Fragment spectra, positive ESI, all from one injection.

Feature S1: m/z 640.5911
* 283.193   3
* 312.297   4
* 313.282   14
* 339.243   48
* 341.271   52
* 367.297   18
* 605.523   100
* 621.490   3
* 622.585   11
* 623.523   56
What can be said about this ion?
Best ion formula, uncertain: C39H78NO5+. Some main peaks are unassigned, so the spectrum may be mixed. Retention 1468 s.

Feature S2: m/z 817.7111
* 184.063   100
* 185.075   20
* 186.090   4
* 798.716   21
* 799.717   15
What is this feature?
Best ion formula, uncertain: C47H96N2O6P+. The selected precursor is its M+2 isotope peak. Retention 1467 s.

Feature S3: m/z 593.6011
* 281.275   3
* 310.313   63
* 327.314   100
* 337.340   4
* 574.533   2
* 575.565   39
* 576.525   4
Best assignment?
Tentatively CCCCCCCCCCCCCCCCCC(=O)NCCNC(=O)CCCCCCCCCCCCCCCCC or a related isomer (C38H76N2O2, [M+H]+). Retention 1451 s.
Structure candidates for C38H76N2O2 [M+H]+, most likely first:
  CCCCCCCCCCCCCCCCCC(=O)NCCNC(=O)CCCCCCCCCCCCCCCCC 0.57
  none of these 0.43

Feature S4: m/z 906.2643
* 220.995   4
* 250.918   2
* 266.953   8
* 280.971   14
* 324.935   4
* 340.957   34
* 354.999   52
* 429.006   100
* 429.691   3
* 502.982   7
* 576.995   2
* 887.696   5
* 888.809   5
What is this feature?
Reads as siloxane background ion. This scan alone may not settle the call. Retention 1461 s.

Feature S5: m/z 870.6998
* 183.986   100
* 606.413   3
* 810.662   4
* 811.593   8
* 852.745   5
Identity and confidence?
The ion is C50H97NO8P+. This scan alone may not settle the call. Retention 1458 s.

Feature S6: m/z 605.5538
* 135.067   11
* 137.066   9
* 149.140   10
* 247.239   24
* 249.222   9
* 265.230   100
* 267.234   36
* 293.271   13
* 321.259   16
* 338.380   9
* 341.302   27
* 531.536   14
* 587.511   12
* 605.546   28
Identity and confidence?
Best ion formula, uncertain: C39H73O4+. Some main peaks are unassigned, so the spectrum may be mixed. Retention 1469 s.

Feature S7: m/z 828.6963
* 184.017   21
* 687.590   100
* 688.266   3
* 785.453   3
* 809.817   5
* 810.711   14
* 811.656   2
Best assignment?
Best ion formula, uncertain: C48H94NO9+. This scan alone may not settle the call. Some main peaks are unassigned, so the spectrum may be mixed. Retention 1464 s.

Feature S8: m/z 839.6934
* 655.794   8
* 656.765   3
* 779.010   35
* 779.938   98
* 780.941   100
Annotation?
The ion is C47H95N2NaO6P+. The selected precursor is its M+2 isotope peak. Retention 1470 s.

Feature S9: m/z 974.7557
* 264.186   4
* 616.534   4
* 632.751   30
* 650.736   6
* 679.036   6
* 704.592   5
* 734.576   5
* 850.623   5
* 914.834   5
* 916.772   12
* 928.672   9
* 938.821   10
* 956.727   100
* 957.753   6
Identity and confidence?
Best ion formula, uncertain: C54H104NO13+. This scan alone may not settle the call. Retention 1452 s.

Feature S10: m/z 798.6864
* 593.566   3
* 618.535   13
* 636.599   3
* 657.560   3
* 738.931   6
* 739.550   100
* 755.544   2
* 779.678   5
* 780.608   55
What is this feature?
Best ion formula, uncertain: C47H92NO8+. This scan alone may not settle the call. Some main peaks are unassigned, so the spectrum may be mixed. Retention 1453 s.

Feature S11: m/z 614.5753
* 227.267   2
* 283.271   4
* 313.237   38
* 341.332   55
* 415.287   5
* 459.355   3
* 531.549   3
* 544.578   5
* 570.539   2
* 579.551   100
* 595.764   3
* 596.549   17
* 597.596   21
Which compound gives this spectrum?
The ion is C37H76NO5+. This scan alone may not settle the call. Retention 1463 s.

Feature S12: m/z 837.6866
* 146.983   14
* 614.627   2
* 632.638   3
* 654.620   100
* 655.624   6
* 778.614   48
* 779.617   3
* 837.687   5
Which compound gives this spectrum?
Likely the lipid SM 42:1;O2 (C47H95N2O6P, [M+Na]+). Retention 1467 s.
Peaks:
  m/z 837.687 C47H95N2NaO6P+ (precursor)
  m/z 778.614 C44H86NNaO6P+ (loss of C3H9N)
  m/z 146.983 C2H5NaO4P+

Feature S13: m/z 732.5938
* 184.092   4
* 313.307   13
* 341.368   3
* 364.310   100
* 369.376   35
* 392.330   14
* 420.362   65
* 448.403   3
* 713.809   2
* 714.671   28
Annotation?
Best ion formula, uncertain: C41H83NO7P+. Retention 1450 s.

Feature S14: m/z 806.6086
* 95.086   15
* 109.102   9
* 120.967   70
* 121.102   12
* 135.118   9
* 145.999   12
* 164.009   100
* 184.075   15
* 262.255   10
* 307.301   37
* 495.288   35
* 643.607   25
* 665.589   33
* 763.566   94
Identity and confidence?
Best ion formula, uncertain: C45H86NNaO7P+. Retention 1460 s.
Peaks:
  m/z 763.566 C43H81NaO7P+ (loss of C2H5N)
  m/z 643.607 C43H79O3+ (loss of C2H7NNaO4P)
  m/z 495.288 C25H45NaO6P+
  m/z 307.301 C21H39O+
  m/z 262.255 C18H32N+
  m/z 164.009 C2H8NNaO4P+
  m/z 145.999 C2H6NNaO3P+
  m/z 135.118 C10H15+
  m/z 121.102 C9H13+
  m/z 109.102 C8H13+
  m/z 95.086 C7H11+

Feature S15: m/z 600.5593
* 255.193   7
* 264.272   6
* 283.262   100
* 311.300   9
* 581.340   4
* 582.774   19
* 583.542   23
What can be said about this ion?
Best ion formula, uncertain: C36H74NO5+. Retention 1450 s.

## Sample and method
Organism: Homo sapiens
Acquired on: LTQ Orbitrap Velos
Preparation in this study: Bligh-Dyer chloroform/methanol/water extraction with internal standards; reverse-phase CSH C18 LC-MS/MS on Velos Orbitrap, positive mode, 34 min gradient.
Sample: time: 48 h; strain: HEK293T; material: cells; treatment: viral protein NSP9 plasmid
Study: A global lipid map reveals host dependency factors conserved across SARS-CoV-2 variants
